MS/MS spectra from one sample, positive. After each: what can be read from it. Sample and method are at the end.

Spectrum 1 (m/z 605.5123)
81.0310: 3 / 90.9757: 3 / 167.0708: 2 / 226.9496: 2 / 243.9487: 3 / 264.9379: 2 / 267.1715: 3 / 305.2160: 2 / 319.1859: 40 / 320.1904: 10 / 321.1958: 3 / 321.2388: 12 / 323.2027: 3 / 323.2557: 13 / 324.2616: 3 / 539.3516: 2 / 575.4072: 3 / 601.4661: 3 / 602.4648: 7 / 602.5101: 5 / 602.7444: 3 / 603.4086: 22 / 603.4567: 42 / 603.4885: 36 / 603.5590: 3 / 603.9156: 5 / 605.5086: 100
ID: The ion is C36H70NaO5+. Another ion of the same compound would help confirm this. RT = 9.5 min

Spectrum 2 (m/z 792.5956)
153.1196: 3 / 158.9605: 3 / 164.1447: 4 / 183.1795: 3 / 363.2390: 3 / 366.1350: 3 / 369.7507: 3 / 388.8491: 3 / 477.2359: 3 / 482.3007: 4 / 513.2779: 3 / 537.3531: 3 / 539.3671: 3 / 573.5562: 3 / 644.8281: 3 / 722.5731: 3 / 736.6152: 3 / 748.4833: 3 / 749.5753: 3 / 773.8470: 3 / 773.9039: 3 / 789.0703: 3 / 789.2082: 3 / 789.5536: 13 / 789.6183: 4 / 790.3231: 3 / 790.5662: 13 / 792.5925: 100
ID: Best ion formula, uncertain: C44H83NNaO9+. Another ion of the same compound would help confirm this. RT = 9.6 min

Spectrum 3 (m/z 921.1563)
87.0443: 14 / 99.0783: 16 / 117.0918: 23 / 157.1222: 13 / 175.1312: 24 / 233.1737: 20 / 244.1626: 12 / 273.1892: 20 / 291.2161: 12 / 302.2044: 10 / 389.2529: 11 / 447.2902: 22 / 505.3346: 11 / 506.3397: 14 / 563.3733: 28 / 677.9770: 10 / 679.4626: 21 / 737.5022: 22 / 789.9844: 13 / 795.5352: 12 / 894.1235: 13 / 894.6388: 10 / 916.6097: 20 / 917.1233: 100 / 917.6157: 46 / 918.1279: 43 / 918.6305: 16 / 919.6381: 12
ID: Low-mass fragments fit 117.0918 C6H13O2+, 87.0443 C4H7O2+. No confident formula. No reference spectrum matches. RT = 9.6 min

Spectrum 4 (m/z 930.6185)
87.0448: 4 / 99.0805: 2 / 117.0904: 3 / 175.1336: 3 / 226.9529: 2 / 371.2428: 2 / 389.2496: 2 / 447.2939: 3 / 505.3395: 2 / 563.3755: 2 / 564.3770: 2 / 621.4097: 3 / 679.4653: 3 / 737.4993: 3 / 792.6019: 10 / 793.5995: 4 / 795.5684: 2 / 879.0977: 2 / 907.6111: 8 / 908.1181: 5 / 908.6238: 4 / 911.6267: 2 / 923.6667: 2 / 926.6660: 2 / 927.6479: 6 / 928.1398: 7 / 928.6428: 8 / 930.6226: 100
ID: Low-mass fragments fit 99.0805 C6H11O+, 87.0448 C4H7O2+. No confident formula. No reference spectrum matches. RT = 9.6 min

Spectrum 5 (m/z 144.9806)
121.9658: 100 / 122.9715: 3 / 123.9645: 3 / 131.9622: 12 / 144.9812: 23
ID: Likely inorganic or metal-containing ion. RT = 9.6 min

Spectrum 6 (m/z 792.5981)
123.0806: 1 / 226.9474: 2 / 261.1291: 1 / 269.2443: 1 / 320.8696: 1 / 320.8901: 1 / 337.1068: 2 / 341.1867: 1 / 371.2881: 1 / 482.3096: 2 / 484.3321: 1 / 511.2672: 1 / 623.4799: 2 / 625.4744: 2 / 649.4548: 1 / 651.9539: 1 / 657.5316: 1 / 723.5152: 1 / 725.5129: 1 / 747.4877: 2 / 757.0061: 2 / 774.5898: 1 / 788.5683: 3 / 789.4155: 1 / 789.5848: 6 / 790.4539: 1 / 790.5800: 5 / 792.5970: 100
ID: Losses from the precursor: H2O to 774.5898. Best ion formula, uncertain: C44H83NNaO9+. Another ion of the same compound would help confirm this. RT = 9.6 min

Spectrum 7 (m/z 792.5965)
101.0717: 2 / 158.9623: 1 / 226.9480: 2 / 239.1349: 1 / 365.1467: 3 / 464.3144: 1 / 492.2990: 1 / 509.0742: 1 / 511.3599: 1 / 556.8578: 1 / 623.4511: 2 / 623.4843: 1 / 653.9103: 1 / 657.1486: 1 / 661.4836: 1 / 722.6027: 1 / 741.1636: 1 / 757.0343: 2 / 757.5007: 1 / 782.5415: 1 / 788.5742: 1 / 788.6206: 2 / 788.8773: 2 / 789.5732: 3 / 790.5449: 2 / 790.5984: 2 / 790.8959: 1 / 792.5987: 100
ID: Best ion formula, uncertain: C44H83NNaO9+. Another ion of the same compound would help confirm this. RT = 9.6 min

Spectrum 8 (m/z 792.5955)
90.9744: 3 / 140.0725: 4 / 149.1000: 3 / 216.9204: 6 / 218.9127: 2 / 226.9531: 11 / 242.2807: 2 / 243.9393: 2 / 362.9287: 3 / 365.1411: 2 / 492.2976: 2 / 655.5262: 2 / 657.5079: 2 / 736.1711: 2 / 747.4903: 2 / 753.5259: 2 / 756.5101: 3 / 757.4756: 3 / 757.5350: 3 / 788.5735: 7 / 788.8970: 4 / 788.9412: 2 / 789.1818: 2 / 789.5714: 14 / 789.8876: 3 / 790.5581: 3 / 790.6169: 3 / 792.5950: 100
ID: Best ion formula, uncertain: C44H83NNaO9+. Another ion of the same compound would help confirm this. RT = 9.7 min

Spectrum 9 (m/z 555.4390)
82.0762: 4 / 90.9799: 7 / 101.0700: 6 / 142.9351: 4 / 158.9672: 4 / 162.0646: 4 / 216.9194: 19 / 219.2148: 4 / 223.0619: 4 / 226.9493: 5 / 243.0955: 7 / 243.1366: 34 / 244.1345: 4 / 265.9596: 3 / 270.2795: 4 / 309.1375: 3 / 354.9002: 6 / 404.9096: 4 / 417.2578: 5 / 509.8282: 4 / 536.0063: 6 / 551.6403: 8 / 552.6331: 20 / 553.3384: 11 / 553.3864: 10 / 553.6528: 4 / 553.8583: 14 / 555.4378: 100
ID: Best ion formula, uncertain: C36H59O4+. This scan alone may not settle the call. RT = 9.7 min

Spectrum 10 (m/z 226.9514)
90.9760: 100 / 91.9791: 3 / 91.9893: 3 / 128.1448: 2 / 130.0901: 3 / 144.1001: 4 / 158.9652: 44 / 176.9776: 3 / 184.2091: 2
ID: Reads as salt cluster ion (C3H3O6Na4+). RT = 9.7 min

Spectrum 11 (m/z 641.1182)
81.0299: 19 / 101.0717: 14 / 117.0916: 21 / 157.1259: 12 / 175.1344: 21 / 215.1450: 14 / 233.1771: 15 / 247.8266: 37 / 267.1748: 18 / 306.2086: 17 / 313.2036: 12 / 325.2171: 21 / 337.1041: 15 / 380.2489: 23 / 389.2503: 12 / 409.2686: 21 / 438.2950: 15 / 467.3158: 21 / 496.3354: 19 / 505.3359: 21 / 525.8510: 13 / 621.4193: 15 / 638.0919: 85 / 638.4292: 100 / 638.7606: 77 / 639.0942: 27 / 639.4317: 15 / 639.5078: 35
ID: Low-mass fragments fit 117.0916 C6H13O2+, 101.0717 C4H9N2O+. No confident formula. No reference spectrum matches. RT = 9.7 min

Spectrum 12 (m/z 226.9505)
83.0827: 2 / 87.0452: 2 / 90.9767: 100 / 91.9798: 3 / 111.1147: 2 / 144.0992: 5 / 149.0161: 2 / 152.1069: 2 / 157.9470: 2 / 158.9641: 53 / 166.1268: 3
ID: Reads as salt cluster ion (C3H3O6Na4+). This scan alone may not settle the call. RT = 9.8 min

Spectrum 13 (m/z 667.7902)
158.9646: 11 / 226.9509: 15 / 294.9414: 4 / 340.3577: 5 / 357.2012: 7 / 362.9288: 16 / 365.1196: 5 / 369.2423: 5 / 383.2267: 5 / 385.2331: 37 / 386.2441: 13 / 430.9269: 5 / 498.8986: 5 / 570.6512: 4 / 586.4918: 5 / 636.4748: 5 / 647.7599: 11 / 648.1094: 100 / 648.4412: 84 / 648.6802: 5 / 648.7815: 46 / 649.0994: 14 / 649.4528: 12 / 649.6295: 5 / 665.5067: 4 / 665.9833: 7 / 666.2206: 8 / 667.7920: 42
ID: Likely inorganic or metal-containing ion. This scan alone may not settle the call. RT = 9.8 min

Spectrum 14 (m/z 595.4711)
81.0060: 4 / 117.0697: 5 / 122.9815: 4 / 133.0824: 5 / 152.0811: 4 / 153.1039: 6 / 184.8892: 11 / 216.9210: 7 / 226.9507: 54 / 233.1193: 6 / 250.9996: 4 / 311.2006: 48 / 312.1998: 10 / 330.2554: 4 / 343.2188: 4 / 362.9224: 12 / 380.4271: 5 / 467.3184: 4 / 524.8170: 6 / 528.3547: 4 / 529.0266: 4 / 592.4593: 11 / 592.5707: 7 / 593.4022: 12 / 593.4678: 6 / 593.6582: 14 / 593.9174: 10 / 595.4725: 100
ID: Best ion formula, uncertain: C39H63O4+. This scan alone may not settle the call. RT = 9.8 min

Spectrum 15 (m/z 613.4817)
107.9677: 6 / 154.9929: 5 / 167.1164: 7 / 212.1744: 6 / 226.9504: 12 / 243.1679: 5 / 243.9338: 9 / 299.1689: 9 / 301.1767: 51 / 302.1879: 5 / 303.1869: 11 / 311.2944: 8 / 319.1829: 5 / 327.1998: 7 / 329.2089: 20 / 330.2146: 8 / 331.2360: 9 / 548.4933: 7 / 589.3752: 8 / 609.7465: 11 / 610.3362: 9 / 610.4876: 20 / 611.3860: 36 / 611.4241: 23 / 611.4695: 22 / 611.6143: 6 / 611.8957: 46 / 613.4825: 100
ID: Best ion formula, uncertain: C39H65O5+. Much of the strong signal is not assigned to this ion. RT = 9.8 min

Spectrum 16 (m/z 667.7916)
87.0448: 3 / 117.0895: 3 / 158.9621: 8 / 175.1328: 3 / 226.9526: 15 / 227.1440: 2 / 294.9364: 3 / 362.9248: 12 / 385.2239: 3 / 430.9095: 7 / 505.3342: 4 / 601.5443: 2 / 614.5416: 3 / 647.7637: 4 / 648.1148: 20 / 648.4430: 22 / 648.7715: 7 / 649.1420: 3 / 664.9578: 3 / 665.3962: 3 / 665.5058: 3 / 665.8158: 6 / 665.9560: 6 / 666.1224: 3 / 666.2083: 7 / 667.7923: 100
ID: Likely inorganic or metal-containing ion. This scan alone may not settle the call. RT = 9.9 min

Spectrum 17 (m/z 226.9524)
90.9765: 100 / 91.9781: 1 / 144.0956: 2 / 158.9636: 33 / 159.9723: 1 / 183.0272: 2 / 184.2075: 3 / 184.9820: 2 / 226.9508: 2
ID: Reads as salt cluster ion (C3H3O6Na4+). RT = 9.9 min

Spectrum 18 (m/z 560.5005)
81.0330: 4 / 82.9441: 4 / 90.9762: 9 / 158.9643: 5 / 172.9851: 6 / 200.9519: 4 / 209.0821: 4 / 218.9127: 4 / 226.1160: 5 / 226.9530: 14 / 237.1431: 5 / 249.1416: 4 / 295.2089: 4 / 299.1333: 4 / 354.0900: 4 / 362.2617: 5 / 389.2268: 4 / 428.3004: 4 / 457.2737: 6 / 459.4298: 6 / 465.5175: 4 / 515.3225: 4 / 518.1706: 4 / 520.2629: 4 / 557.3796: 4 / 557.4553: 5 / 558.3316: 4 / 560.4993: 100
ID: Best ion formula, uncertain: C36H66NO3+. This scan alone may not settle the call. RT = 9.9 min

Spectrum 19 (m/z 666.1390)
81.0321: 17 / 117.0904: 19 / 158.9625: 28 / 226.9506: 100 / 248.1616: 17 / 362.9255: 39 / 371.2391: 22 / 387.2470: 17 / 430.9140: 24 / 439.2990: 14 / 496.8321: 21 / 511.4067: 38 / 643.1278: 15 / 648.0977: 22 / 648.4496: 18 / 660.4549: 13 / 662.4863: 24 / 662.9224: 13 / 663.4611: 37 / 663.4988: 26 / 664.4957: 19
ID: Likely inorganic or metal-containing ion. This scan alone may not settle the call. RT = 9.9 min

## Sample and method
Source: Homo sapiens
MS platform: maXis
Material: feces
Study: Danone fermentation study
Tags: fecal, fermentation, fermented foods
MassIVE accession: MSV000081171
